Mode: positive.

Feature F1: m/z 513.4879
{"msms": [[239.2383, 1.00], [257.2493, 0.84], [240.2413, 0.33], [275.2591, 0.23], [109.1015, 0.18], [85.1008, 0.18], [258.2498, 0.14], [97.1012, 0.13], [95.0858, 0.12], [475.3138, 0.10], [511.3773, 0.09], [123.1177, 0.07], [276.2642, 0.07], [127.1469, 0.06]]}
Tentative composition C32H65O4+. A better scan would help confirm this. RT = 10.0 min

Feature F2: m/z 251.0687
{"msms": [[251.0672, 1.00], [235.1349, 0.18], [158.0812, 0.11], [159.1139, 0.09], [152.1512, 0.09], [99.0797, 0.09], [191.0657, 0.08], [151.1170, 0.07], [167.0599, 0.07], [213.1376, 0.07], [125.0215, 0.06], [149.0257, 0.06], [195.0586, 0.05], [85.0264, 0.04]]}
Tentative composition C14H12NaO3+. This ion alone may not settle the call. RT = 9.7 min

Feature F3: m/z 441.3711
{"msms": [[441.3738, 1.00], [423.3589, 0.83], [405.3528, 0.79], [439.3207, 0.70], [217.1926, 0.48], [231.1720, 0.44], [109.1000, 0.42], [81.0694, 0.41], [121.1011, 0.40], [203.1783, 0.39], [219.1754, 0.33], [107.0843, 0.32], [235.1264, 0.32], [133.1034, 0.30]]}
Tentative composition C30H49O2+. RT = 9.8 min

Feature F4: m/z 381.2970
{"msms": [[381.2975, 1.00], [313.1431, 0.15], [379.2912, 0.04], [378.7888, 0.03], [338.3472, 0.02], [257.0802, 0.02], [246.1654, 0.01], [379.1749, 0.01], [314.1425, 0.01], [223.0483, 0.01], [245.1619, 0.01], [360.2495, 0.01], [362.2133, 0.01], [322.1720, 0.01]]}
The ion is C21H42NaO4+. This ion alone may not settle the call. RT = 10.3 min

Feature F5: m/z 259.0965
{"msms": [[259.0960, 1.00, "C15H15O4+ precursor"], [229.0494, 0.25, "C13H9O4+"], [205.0494, 0.06, "C11H9O4+"], [217.0500, 0.06, "C12H9O4+"], [227.0689, 0.06], [189.0552, 0.05, "C11H9O3+"], [244.0717, 0.04], [228.0728, 0.03], [201.0522, 0.03], [243.0632, 0.03], [230.0525, 0.03], [213.0554, 0.03, "C13H9O3+"], [161.0589, 0.03, "C10H9O2+"], [217.0867, 0.03, "C13H13O3+"]]}
Likely Xanthoxyletin, COc1c2c(cc3oc(=O)ccc13)OC(C)(C)C=C2 or a close isomer (C15H14O4, [M+H]+). A better scan would help confirm this. Confidence 0.72. RT = 9.8 min.
Possible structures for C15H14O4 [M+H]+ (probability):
Xanthoxyletin, COc1c2c(cc3oc(=O)ccc13)OC(C)(C)C=C2 (0.23)
4-methoxy-8,8-dimethylpyrano[2,3-f]chromen-2-one, COc1cc(=O)oc2c3c(ccc12)OC(C)(C)C=C3 (0.13)
5-Methoxyseselin, COc1cc2c(c3oc(=O)ccc13)C=CC(C)(C)O2 (0.09)
Alloxanthoxyletin, COc1cc2oc(=O)ccc2c2c1C=CC(C)(C)O2 (0.09)
5-methoxy-2,2-dimethylpyrano[3,2-h]chromen-9-one, COc1cc2ccc(=O)oc2c2c1C=CC(C)(C)O2 (0.07)
not listed (0.39)

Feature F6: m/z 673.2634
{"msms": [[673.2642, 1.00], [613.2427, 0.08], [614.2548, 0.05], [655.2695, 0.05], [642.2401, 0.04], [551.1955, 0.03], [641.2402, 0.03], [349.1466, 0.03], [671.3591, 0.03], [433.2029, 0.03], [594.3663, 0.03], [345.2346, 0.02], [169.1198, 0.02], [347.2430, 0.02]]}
Tentative composition C36H42NaO11+. A better scan would help confirm this. RT = 9.9 min

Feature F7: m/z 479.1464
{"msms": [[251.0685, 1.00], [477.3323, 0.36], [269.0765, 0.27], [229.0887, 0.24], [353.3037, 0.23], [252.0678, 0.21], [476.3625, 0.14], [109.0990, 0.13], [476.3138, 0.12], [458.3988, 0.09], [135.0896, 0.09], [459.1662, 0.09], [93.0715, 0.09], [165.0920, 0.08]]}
The ion is C28H24NaO6+. A better scan would help confirm this. RT = 9.9 min

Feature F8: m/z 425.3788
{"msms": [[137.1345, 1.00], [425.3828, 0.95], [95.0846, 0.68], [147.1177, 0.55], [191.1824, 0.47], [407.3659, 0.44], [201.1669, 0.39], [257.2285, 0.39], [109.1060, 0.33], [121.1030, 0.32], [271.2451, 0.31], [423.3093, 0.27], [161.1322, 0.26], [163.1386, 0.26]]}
By mass alone: 161.1322 C12H17+. RT = 10.1 min

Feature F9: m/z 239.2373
{"msms": [[95.0853, 1.00, "C7H11+"], [85.1004, 0.61, "C6H13+"], [83.0852, 0.36, "C6H11+"], [109.1022, 0.26, "C8H13+"], [81.0730, 0.26], [239.2344, 0.21, "C16H31O+ precursor"], [137.1371, 0.17], [97.0996, 0.15], [126.9703, 0.11], [120.8444, 0.11], [156.9977, 0.11], [129.9657, 0.11], [150.9336, 0.10], [96.0527, 0.10]]}
C16H31O+; most likely C16H32O2 as [M+H-H2O]+. No structure assigned. A better scan would help confirm this. Confidence 0.85. RT = 9.9 min.
Possible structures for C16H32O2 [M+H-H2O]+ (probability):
Palmitic acid, CCCCCCCCCCCCCCCC(=O)O (0.42)
2,3-dimethyltetradecanoic acid, CCCCCCCCCCCC(C)C(C)C(=O)O (0.03)
not listed (0.55)

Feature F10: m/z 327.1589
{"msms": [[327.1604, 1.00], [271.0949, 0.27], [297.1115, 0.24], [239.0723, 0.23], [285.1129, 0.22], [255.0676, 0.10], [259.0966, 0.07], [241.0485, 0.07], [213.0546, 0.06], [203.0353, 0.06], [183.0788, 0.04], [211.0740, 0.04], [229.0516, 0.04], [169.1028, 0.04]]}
The ion is C20H23O4+. A better scan would help confirm this. RT = 10.4 min

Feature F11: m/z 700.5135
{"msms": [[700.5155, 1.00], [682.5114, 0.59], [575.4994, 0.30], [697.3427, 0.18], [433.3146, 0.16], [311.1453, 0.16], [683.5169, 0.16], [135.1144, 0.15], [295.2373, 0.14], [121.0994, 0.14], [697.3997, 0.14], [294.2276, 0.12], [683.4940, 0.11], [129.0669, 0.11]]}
Tentative composition C42H70NO7+. A better scan would help confirm this. RT = 9.6 min

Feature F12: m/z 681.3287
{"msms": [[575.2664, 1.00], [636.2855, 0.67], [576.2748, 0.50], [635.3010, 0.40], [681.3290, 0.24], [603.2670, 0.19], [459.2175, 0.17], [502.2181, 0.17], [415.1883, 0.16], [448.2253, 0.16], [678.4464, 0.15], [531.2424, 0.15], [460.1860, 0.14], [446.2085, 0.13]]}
No confident match or formula. RT = 10.4 min

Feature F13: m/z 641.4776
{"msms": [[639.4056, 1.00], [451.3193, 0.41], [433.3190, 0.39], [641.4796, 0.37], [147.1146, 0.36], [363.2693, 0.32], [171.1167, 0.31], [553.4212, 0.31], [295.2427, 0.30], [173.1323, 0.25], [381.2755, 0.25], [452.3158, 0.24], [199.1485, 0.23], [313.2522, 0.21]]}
Tentative composition C40H65O6+. RT = 9.6 min

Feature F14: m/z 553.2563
{"msms": [[553.2579, 1.00, "C29H34F4N4NaO+ precursor"], [419.1812, 0.04, "C20H24F4N4Na+"], [363.2679, 0.04, "C21H34FN3O+•"], [551.3563, 0.03], [528.4894, 0.03], [337.2535, 0.03], [319.2452, 0.03], [203.1010, 0.02], [161.0969, 0.02, "C11H13O+"], [550.6372, 0.02], [213.0593, 0.02, "C8H7F2N4O+"], [351.1809, 0.02, "C15H23F4N4O+"], [420.1832, 0.02, "C23H24F4N2O+•"], [190.1656, 0.02]]}
Tentative composition C29H34F4N4NaO+. This ion alone may not settle the call. Confidence 0.77. RT = 9.7 min

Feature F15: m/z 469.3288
{"msms": [[469.3283, 1.00, "C28H46NaO4+ precursor"], [187.0372, 0.35, "C9H8NaO3+"], [188.0413, 0.10], [229.0865, 0.09], [466.3364, 0.05], [259.0945, 0.05, "C13H16NaO4+"], [467.3017, 0.04], [467.3550, 0.04], [162.9937, 0.03], [179.1083, 0.03], [453.3343, 0.03], [159.0315, 0.03], [107.0862, 0.03, "C8H11+"], [190.0449, 0.03]]}
Tentative composition C28H46NaO4+. Confidence 0.71. RT = 10.0 min

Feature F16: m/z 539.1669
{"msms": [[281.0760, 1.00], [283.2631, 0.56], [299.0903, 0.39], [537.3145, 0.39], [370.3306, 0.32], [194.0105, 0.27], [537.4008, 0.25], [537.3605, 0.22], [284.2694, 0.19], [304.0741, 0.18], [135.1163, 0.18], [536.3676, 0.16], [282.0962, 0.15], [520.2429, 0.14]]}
The ion is C30H28NaO8+. A better scan would help confirm this. Some main peaks are unassigned, so the spectrum may be mixed. RT = 9.6 min

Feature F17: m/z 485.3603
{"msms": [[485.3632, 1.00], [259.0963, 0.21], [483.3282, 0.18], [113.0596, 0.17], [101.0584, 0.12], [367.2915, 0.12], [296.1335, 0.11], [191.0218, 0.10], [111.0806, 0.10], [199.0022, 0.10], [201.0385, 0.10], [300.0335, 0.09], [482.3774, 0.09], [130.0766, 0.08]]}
By mass alone: 113.0596 C6H9O2+, 111.0806 C7H11O+. RT = 9.8 min

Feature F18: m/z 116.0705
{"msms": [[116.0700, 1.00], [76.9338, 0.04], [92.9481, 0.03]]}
Tentative composition C5H10NO2+. RT = 10.2 min

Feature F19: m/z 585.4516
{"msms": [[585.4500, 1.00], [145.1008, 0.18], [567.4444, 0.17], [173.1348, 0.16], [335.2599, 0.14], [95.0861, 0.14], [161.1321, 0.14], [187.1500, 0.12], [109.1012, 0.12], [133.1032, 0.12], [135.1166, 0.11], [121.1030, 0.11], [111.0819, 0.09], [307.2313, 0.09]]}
Tentative composition C37H61O5+. RT = 10.4 min

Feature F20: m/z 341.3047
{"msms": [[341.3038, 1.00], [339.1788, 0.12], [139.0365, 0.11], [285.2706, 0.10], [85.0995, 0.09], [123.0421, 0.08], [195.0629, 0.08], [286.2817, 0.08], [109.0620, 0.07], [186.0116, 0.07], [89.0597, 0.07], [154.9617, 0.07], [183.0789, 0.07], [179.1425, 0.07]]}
Tentative composition C21H41O3+. A better scan would help confirm this. RT = 10.1 min

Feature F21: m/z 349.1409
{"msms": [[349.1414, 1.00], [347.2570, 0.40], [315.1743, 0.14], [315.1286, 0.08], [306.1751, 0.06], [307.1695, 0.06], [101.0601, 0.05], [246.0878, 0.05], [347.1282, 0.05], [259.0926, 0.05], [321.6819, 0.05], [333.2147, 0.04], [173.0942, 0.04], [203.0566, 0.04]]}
Tentative composition C20H22NaO4+. A better scan would help confirm this. RT = 9.7 min

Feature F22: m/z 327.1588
{"msms": [[327.1584, 1.00, "C20H23O4+ precursor"], [271.0959, 0.21, "C16H15O4+"], [239.0714, 0.19, "C15H11O3+"], [285.1129, 0.16, "C17H17O4+"], [297.1124, 0.15, "C18H17O4+"], [241.0472, 0.09], [211.0739, 0.08], [213.0522, 0.07], [253.0839, 0.06], [255.0620, 0.05], [203.0363, 0.04], [183.0830, 0.04], [185.0610, 0.03], [286.1141, 0.03]]}
The ion is C20H23O4+. A better scan would help confirm this. Confidence 0.97. RT = 9.8 min.
Possible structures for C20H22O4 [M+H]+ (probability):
Dentatin, C=CC(C)(C)c1c2c(c(OC)c3ccc(=O)oc13)C=CC(C)(C)O2 (0.22)
C=CCc1cc(O)c(O)c(-c2cc(CC=C)cc(OC)c2OC)c1 (0.07)
C=CCc1cc(O)c(-c2c(O)cc(CC=C)cc2OC)c(OC)c1 (0.06)
not listed (0.65)

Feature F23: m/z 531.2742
{"msms": [[119.0856, 1.00, "C9H11+"], [120.0896, 0.18], [263.1240, 0.12], [133.0634, 0.09], [243.0667, 0.07], [528.2985, 0.06], [529.4066, 0.06], [531.2714, 0.06, "C29H35F4N4O+ precursor"], [398.1970, 0.06], [135.0747, 0.06], [190.0553, 0.05], [135.1120, 0.05], [468.9020, 0.05], [231.0639, 0.05]]}
Tentative composition C29H35F4N4O+. A better scan would help confirm this. Confidence 0.82. RT = 9.7 min

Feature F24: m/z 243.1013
{"msms": [[243.1014, 1.00, "C15H15O3+ precursor"], [189.0548, 0.88, "C11H9O3+"], [131.0490, 0.36, "C9H7O+"], [201.0560, 0.25], [173.0597, 0.18, "C11H9O2+"], [203.0674, 0.18], [187.0389, 0.17, "C11H7O3+"], [213.0515, 0.13], [175.0380, 0.10, "C10H7O3+"], [160.0449, 0.09], [190.0598, 0.08], [115.0520, 0.08], [128.0603, 0.07], [147.0407, 0.07]]}
The ion is C15H15O3+. A better scan would help confirm this. Confidence 0.97. RT = 9.9 min.
Possible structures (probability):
Meranzin, COc1ccc2ccc(=O)oc2c1CC(O)C(C)(C)O as [M+H-2H2O]+ (0.17)
Auraptenol, C=C(C)C(O)Cc1c(OC)ccc2ccc(=O)oc12 as [M+H-H2O]+ (0.10)
Micromarin F, COc1ccc2ccc(=O)oc2c1CC=C(C)CO as [M+H-H2O]+ (0.09)
not listed (0.64)

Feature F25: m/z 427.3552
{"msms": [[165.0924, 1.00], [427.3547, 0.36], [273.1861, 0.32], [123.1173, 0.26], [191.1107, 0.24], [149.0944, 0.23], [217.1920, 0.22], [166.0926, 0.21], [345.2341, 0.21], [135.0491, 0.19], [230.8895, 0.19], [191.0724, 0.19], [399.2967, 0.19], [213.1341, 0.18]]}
Tentative composition C29H47O2+. A better scan would help confirm this. Some main peaks are unassigned, so the spectrum may be mixed. RT = 9.8 min

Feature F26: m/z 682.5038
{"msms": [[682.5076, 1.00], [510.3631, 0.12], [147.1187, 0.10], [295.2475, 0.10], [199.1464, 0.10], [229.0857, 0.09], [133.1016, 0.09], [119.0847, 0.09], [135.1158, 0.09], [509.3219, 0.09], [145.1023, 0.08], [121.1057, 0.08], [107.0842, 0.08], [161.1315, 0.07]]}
Tentative composition C42H68NO6+. This ion alone may not settle the call. RT = 9.5 min

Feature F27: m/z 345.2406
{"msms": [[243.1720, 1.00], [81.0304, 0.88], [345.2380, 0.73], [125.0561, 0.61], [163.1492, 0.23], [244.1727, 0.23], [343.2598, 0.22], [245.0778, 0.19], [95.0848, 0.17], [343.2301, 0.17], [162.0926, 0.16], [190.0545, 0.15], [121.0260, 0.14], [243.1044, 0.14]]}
Tentative composition C20H34NaO3+. RT = 9.6 min

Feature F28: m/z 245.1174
{"msms": [[245.1178, 1.00, "C15H17O3+ precursor"], [189.0556, 0.23, "C11H9O3+"], [131.0487, 0.10, "C9H7O+"], [187.0383, 0.05, "C11H7O3+"], [175.0393, 0.04, "C10H7O3+"], [227.0697, 0.04], [190.0552, 0.04], [176.0390, 0.03], [188.0439, 0.03], [243.1055, 0.03], [211.0769, 0.03], [132.0510, 0.03], [146.0713, 0.02], [128.0623, 0.02, "C10H8+•"]]}
[M+H]+ of C15H16O3; a weak lead is Osthole, COc1ccc2ccc(=O)oc2c1CC=C(C)C or something close to it. Likely class: Coumarins and derivatives. Confidence 0.55. RT = 10.4 min.
Possible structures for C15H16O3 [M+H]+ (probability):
Osthole, COc1ccc2ccc(=O)oc2c1CC=C(C)C (0.34)
not listed (0.66)

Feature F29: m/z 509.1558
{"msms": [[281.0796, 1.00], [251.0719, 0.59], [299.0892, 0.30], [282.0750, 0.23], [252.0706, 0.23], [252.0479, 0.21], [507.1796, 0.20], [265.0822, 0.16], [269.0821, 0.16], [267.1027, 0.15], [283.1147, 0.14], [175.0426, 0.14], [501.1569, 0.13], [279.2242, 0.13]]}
Tentative composition C29H26NaO7+. A better scan would help confirm this. RT = 9.6 min

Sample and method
Organism or sample type: Citrus sinensis
Mass spectrometer: maXis 4G
Preparation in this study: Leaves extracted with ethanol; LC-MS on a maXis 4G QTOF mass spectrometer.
Material: leaf
Method: maXis 4G LC-MS
Extract: ethanol
Title: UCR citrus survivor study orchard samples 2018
